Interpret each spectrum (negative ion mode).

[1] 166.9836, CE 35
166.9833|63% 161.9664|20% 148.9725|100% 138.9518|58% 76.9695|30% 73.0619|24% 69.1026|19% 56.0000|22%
Reads as inorganic or metal-containing ion. (p = 0.80). Elutes at 9.3 min.

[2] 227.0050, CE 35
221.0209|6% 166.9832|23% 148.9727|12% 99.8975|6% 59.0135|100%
Formula: undetermined. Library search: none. The spectrum may be mixed. Elutes at 9.3 min.

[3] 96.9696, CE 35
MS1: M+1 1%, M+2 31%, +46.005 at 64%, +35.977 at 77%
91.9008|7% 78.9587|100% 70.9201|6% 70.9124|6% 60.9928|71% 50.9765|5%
Best ion formula, uncertain: CH2ClO3-. A better scan would help confirm this. (p = 0.83). Elutes at 9.3 min.
Assigned peaks: 78.9587 CClO2- (H2O lost); 60.9928 CHO3- (HCl lost)
Ranked candidates: chloromethanetriol, OC(O)(O)Cl as [M-H]- (25%); Carbonic acid, O=C(O)O as [M+Cl]- (6%); other (69%)

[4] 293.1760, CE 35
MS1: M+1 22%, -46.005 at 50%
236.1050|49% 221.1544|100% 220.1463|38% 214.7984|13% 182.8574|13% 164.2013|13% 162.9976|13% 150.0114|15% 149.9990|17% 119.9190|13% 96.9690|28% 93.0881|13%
The ion is C17H25O4-. A better scan would help confirm this. (p = 0.98). Elutes at 9.3 min.
Assigned peaks: 236.1050 C13H16O4-•; 221.1544 C14H21O2- (C3H4O2 lost); 220.1463 C14H20O2-•

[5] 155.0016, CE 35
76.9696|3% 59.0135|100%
Best ion formula, uncertain: C3H7O5S-. The call may need more than this one scan. (p = 0.80). Elutes at 9.3 min.
Assigned peaks: 59.0135 C2H3O2- (CH4O3S lost)
Ranked candidates for C3H8O5S [M-H]-: LLQ, O=S(=O)(O)CC(O)CO (45%); 2,2-dihydroxypropane-1-sulfonic acid, CC(O)(O)CS(=O)(=O)O (3%); other (52%)

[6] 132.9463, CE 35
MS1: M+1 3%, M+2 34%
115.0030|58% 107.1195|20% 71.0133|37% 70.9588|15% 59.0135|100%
Formula: undetermined. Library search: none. Elutes at 9.3 min.

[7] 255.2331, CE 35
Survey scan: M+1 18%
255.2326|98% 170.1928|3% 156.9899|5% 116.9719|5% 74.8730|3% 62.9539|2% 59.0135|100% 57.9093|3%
Ion C16H31O2-, likely [M-H]- of C16H32O2; structure open. (p = 0.79). Elutes at 9.3 min.
Assigned peaks: 255.2326 C16H31O2- precursor; 59.0135 C2H3O2-
Ranked candidates for C16H32O2 [M-H]-: Palmitic acid, CCCCCCCCCCCCCCCC(=O)O (35%); Tetradecyl acetate, CCCCCCCCCCCCCCOC(C)=O (11%); other (54%)

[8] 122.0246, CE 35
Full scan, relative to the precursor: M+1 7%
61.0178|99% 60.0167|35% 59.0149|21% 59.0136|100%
The ion is C6H4NO2-. A better scan would help confirm this. Elutes at 9.3 min.

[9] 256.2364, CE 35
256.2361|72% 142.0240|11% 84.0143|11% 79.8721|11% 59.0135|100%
Ion C16H31O2-, likely [M-H]- of C16H32O2; structure open. What was isolated is the M+1 isotope of that ion. (p = 0.74). Elutes at 9.3 min.

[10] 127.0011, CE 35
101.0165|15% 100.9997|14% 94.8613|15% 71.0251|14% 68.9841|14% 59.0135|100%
Best ion formula, uncertain: C3H4NaO4-. Another ion of the same compound would help confirm this. (p = 0.80). Elutes at 9.3 min.
Assigned peaks: 59.0135 C2H3O2- (CHNaO2 lost)

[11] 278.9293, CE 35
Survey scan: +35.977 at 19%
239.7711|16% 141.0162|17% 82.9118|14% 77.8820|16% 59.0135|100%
Probably not a sample metabolite as such: salt cluster ion, C4H6O8ClNaK-. A better scan would help confirm this. (p = 0.95). Elutes at 9.3 min.

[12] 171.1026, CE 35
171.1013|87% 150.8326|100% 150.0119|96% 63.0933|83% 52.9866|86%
Best ion formula, uncertain: C9H15O3-. A better scan would help confirm this. Much of the strong signal is not assigned to this ion. The spectrum may be mixed. Elutes at 9.3 min.

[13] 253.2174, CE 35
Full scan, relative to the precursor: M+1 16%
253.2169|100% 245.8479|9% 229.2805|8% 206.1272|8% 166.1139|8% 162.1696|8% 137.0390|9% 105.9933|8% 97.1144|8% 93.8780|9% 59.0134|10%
Best ion formula, uncertain: C16H29O2-. Elutes at 9.4 min.

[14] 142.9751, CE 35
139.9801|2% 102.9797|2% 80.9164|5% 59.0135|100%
Best ion formula, uncertain: C2H4ClO5-. Another ion of the same compound would help confirm this. (p = 0.65) The spectrum may be mixed. Elutes at 9.4 min.

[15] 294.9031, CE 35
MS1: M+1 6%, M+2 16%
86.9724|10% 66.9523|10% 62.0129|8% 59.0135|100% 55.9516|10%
Probably not a sample metabolite as such: salt cluster ion, C4H6O8ClK2-. A better scan would help confirm this. (p = 0.95). Elutes at 9.3 min.

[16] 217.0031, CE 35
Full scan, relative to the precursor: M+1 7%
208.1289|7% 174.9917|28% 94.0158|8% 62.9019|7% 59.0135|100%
Mass differences fit C2H2O to 174.9917. Formula: undetermined. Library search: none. Elutes at 9.3 min.

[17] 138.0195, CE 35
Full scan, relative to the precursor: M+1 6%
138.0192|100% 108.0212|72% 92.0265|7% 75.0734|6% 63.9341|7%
Ion C6H4NO3-, likely [M-H]- of C6H5NO3; structure open. Elutes at 9.3 min.

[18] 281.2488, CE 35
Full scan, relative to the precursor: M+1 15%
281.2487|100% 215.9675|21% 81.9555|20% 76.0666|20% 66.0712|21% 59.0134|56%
Best ion formula, uncertain: C18H33O2-. Elutes at 9.4 min.

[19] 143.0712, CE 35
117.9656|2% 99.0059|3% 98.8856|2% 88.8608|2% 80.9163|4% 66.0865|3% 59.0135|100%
Ion C7H11O3-, likely [M-H]- of C7H12O3; structure open. (p = 0.70) The spectrum may be mixed. Elutes at 9.3 min.
Assigned peaks: 59.0135 C2H3O2- (C5H8O lost)

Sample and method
Species: Vibrio cholerae
Mass spectrometer: Thermo Fusion Orbitrap
Study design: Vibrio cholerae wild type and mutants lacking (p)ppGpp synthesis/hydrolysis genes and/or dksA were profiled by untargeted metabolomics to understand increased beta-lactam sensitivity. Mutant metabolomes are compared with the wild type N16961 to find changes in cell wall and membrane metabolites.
Strain: N16961 background
Method: hilic neg
Material: bacterial cells
Sample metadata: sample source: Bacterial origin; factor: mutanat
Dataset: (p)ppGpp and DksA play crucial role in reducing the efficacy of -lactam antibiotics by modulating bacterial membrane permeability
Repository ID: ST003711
